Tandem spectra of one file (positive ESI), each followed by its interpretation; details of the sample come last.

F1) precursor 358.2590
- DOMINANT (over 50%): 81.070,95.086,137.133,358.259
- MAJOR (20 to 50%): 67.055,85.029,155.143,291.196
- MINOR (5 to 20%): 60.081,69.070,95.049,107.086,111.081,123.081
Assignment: Likely formula C19H35NO5 ([M+H]+, ion C19H36NO5+). (p = 0.74). Eluted at 3.8 min.
Annotated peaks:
60.081 C3H10N+
67.055 C5H7+
69.070 C5H9+
81.070 C6H9+
85.029 C4H5O2+
95.049 C6H7O+
95.086 C7H11+
107.086 C8H11+
111.081 C7H11O+
123.081 C8H11O+
137.133 C10H17+
155.143 C10H19O+
291.196 C18H27O3+ (CH9NO2 lost)
358.259 C19H36NO5+ (precursor)
Ranked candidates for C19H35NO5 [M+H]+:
CCCCCCC=CCC(O)CC(=O)OC(CCC(=O)[O-])[N+](C)(C)C (in silico): 0.08
not listed: 0.92

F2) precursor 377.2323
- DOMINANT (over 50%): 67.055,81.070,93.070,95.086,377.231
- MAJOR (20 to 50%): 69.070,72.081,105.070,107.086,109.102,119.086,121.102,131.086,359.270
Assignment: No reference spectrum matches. No formula scored well. Low-mass fragments fit 131.086 C10H11+, 121.102 C9H13+, 119.086 C9H11+, 109.102 C8H13+, 107.086 C8H11+, 105.070 C8H9+, 95.086 C7H11+, 93.070 C7H9+, 81.070 C6H9+, 72.081 C4H10N+, 69.070 C5H9+, 67.055 C5H7+. Eluted at 4.1 min.

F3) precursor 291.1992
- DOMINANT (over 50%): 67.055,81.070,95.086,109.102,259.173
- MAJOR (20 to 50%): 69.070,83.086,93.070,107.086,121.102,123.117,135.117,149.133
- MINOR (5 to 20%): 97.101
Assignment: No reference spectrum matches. Tentative formulas, best first: C15H31O3S+ (score 0.68, explains 100%). Top candidate: [M+H]+ of C15H30O3S. Assuming C15H31O3S+: assigned ions: 259.173 C14H27O2S+, 149.133 C11H17+, 135.117 C10H15+, 123.117 C9H15+, 121.102 C9H13+, 109.102 C8H13+, 107.086 C8H11+, 97.101 C7H13+, 95.086 C7H11+, 93.070 C7H9+, 83.086 C6H11+, 81.070 C6H9+, 69.070 C5H9+, 67.055 C5H7+. Mass differences fit CH4O to 259.173. Eluted at 4.8 min.

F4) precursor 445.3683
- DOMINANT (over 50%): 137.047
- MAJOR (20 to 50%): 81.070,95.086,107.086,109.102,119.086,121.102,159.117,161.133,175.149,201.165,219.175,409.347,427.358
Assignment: Likely formula C29H48O3 ([M+H]+, ion C29H49O3+). (p = 0.83). Eluted at 5.0 min.
Annotated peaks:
81.070 C6H9+
95.086 C7H11+
107.086 C8H11+
109.102 C8H13+
119.086 C9H11+
121.102 C9H13+
159.117 C12H15+
161.133 C12H17+
175.149 C13H19+
201.165 C15H21+
219.175 C15H23O+
409.347 C29H45O+ (2 H2O lost)
427.358 C29H47O2+ (H2O lost)

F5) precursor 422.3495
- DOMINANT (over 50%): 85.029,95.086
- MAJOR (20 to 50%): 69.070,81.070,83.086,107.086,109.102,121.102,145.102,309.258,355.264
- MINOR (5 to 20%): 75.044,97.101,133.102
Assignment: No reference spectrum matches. Tentative formulas, best first: C22H48NO6+ (score 0.25, explains 86%). Low-mass fragments fit 145.102 C11H13+, 133.102 C10H13+, 121.102 C9H13+, 109.102 C8H13+, 107.086 C8H11+, 97.101 C7H13+, 95.086 C7H11+, 85.029 C4H5O2+, 83.086 C6H11+, 81.070 C6H9+, 75.044 C3H7O2+, 69.070 C5H9+. Eluted at 5.2 min.

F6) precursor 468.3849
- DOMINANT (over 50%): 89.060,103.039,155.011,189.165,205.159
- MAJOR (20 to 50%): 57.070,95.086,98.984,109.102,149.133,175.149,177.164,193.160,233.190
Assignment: Composition C31H50NO2+; not identified further. This ion alone may not settle the call. (p = 0.96). Eluted at 5.3 min.
Annotated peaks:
57.070 C4H9+
95.086 C7H11+
109.102 C8H13+
149.133 C11H17+
175.149 C13H19+
177.164 C13H21+
189.165 C14H21+
193.160 C13H21O+
205.159 C14H21O+
233.190 C16H25O+

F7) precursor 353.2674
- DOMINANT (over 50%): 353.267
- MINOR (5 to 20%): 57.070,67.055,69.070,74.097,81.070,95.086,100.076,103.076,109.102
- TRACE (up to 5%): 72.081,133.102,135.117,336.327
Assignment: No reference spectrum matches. No formula scored well. Low-mass fragments fit 135.117 C10H15+, 133.102 C10H13+, 109.102 C8H13+, 103.076 C5H11O2+, 100.076 C5H10NO+, 95.086 C7H11+, 81.070 C6H9+, 74.097 C4H12N+, 72.081 C4H10N+, 69.070 C5H9+, 67.055 C5H7+, 57.070 C4H9+. Eluted at 5.4 min.

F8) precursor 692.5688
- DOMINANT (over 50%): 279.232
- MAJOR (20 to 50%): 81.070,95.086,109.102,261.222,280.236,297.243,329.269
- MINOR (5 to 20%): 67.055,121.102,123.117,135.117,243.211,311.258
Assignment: Best ion formula, uncertain: C38H78NO9+. (p = 0.50). Eluted at 5.4 min.
Annotated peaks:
67.055 C5H7+
81.070 C6H9+
95.086 C7H11+
109.102 C8H13+
121.102 C9H13+
123.117 C9H15+
135.117 C10H15+
243.211 C18H27+
261.222 C18H29O+
279.232 C18H31O2+
297.243 C18H33O3+
311.258 C19H35O3+
329.269 C19H37O4+

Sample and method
Species: Mus musculus
Acquired on: Q-Exactive
Preparation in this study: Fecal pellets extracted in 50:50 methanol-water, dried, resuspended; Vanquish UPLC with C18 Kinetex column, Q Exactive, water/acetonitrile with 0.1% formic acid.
Material: feces
Project: assorted dataset
